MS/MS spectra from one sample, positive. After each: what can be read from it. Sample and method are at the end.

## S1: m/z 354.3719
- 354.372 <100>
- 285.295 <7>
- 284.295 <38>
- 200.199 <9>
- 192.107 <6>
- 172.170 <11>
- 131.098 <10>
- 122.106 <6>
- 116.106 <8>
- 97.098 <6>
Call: C23H48NO+; most likely C23H47NO as [M+H]+. No structure assigned. Eluted at 9.8 min.

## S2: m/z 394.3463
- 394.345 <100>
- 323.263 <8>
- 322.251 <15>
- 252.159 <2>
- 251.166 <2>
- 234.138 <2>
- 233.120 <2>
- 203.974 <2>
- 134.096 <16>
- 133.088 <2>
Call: [M+H]+ of C28H43N; best candidate, uncertain: DODPA, CC(C)(C)CC(C)(C)c1ccc(Nc2ccc(C(C)(C)CC(C)(C)C)cc2)cc1. Likely class: Benzene and substituted derivatives. Eluted at 10.1 min.
Fragment ions: 134.096: C9H12N+ | 322.251: C23H32N+ | 394.345: C28H44N+ precursor
Ranked candidates for C28H43N [M+H]+: DODPA, CC(C)(C)CC(C)(C)c1ccc(Nc2ccc(C(C)(C)CC(C)(C)C)cc2)cc1: 0.52 | CCC(C)CC(C)(C)c1ccc(Nc2ccc(C(C)(C)CC(C)(C)C)cc2)cc1: 0.05 | not listed: 0.43

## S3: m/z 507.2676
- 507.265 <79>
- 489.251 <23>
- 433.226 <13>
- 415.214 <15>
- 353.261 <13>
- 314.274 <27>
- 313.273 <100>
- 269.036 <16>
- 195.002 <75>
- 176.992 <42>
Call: Tentatively the lipid LPG 16:0 (C22H45O9P, [M+Na]+). Eluted at 6.6 min.
Fragment ions: 176.992: C3H7NaO5P+ | 195.002: C3H9NaO6P+ | 313.273: C19H37O3+ | 415.214: C17H36O9P+ | 507.265: C22H45NaO9P+ precursor

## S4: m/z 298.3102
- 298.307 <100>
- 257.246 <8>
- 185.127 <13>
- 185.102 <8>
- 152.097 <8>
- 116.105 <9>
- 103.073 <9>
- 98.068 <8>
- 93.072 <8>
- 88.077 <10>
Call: Ion formula probably C19H40NO+. Eluted at 9.0 min.

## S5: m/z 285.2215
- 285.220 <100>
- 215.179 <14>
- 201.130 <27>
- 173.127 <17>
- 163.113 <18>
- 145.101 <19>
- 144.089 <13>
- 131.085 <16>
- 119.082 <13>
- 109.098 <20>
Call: Ion formula probably C20H29O+. Eluted at 7.8 min.

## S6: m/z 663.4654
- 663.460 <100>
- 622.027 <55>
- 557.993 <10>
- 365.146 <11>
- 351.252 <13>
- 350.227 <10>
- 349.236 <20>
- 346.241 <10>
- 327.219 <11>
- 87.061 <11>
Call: Ion formula probably C33H68NaO11+. This ion alone may not settle the call. Eluted at 7.6 min.

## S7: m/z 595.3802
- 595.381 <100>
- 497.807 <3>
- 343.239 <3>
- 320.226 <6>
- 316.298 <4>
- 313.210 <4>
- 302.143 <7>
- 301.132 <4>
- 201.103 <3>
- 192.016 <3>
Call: Ion formula probably C31H56NaO9+. This ion alone may not settle the call. Eluted at 7.2 min.

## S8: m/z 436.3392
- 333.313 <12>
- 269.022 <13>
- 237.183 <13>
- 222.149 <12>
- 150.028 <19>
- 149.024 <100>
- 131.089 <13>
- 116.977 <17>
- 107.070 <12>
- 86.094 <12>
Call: Ion formula probably C26H46NO4+. A better scan would help confirm this. Eluted at 9.5 min.
Fragment ions: 107.070: C4H11O3+ | 149.024: C8H5O3+ | 222.149: C13H20NO2+ | 237.183: C15H25O2+ | 333.313: C23H41O+
Ranked candidates for C26H42O4 [M+NH4]+: Diisononyl phthalate, CC(C)CCCCCCOC(=O)c1ccccc1C(=O)OCCCCCCC(C)C: 0.13 | Octyl decyl phthalate, CCCCCCCCCCOC(=O)c1ccccc1C(=O)OCCCCCCCC: 0.05 | Dinonyl phthalate, CCCCCCCCCOC(=O)c1ccccc1C(=O)OCCCCCCCCC: 0.05 | not listed: 0.77

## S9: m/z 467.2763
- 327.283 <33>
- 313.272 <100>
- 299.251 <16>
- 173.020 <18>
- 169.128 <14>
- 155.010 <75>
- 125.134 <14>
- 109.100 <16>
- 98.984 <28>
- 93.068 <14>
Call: Ion formula probably C22H44O8P+. A better scan would help confirm this. Eluted at 6.6 min.
Fragment ions: 93.068: C7H9+ | 98.984: H4O4P+ | 109.100: C8H13+ | 125.134: C9H17+ | 155.010: C3H8O5P+ | 173.020: C3H10O6P+ | 313.272: C19H37O3+

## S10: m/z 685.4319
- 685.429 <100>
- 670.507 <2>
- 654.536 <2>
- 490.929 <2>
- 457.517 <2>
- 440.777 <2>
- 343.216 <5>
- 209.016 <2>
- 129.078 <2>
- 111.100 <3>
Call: Composition C42H63NaO4P+; not identified further. This ion alone may not settle the call. Eluted at 11.6 min.

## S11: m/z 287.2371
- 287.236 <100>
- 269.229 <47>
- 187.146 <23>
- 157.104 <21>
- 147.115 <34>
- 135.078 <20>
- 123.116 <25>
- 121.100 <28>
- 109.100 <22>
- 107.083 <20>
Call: Composition C20H31O+; not identified further. Eluted at 8.6 min.

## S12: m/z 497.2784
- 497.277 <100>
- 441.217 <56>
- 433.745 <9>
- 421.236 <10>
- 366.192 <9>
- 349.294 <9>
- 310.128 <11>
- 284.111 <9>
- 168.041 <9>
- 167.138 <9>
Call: Composition C28H43NaO4P+; not identified further. This ion alone may not settle the call. Eluted at 8.1 min.

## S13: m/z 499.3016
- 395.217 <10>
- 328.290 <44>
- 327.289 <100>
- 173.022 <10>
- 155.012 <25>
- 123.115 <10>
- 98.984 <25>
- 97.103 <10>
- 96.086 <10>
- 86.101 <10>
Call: Likely the lipid LPG 17:0 (C23H47O9P, [M+H]+). Eluted at 6.9 min.
Fragment ions: 97.103: C7H13+ | 98.984: H4O4P+ | 327.289: C20H39O3+ | 395.217: C18H36O7P+

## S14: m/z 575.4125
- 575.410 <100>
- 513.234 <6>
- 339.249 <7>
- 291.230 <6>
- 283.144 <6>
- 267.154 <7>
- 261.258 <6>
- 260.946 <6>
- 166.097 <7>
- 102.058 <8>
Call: Ion formula probably C29H60NaO9+. This ion alone may not settle the call. Eluted at 7.6 min.

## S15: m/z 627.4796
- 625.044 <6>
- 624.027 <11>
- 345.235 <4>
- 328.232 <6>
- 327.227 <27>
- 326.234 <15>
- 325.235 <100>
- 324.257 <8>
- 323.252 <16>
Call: Ion formula probably C34H68NaO8+. A better scan would help confirm this. Eluted at 7.3 min.
Fragment ions: 323.252: C18H36NaO3+

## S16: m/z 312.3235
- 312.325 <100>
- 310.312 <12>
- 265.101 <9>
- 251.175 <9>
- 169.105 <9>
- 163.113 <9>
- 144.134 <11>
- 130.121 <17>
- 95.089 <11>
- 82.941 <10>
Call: Ion formula probably C20H42NO+. A better scan would help confirm this. Eluted at 9.6 min.

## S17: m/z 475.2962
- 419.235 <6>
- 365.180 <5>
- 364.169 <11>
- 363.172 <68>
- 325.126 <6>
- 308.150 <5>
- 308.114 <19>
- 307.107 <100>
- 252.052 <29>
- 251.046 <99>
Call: C28H44O4P+; most likely C28H43O4P as [M+H]+. No structure assigned. Likely class: Organic phosphoric acids and derivatives. Eluted at 8.1 min.
Fragment ions: 251.046: C12H12O4P+ | 307.107: C16H20O4P+ | 363.172: C20H28O4P+ | 419.235: C24H36O4P+
Ranked candidates for C28H43O4P [M+H]+: bis(2,4-ditert-butylphenyl) hydrogen phosphate, CC(C)(C)c1ccc(OP(=O)(O)Oc2ccc(C(C)(C)C)cc2C(C)(C)C)c(C(C)(C)C)c1: 0.30 | bis(2,6-ditert-butylphenyl) hydrogen phosphate, CC(C)(C)c1cccc(C(C)(C)C)c1OP(=O)(O)Oc1c(C(C)(C)C)cccc1C(C)(C)C: 0.07 | CC(C)(C)CC(C)(C)c1ccc(OP(=O)(O)Oc2ccc(C(C)(C)CC(C)(C)C)cc2)cc1: 0.04 | bis(3,5-ditert-butylphenyl) hydrogen phosphate, CC(C)(C)c1cc(OP(=O)(O)Oc2cc(C(C)(C)C)cc(C(C)(C)C)c2)cc(C(C)(C)C)c1: 0.03 | not listed: 0.56

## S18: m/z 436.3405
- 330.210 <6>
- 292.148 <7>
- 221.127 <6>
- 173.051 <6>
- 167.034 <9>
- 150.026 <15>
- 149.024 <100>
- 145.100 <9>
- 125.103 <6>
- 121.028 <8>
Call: Ion formula probably C26H46NO4+. Likely class: Benzene and substituted derivatives. Eluted at 9.4 min.
Fragment ions: 121.028: C7H5O2+ | 145.100: C11H13+ | 149.024: C8H5O3+ | 167.034: C8H7O4+

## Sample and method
Source given for the study: environmental samples
Acquired on: maXis
Preparation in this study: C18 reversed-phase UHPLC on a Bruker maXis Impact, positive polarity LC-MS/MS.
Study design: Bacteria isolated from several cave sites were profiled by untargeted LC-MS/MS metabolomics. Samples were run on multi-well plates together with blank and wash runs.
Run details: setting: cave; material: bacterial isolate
Data set: Cave Bacteria Metabolic Profiling
Repository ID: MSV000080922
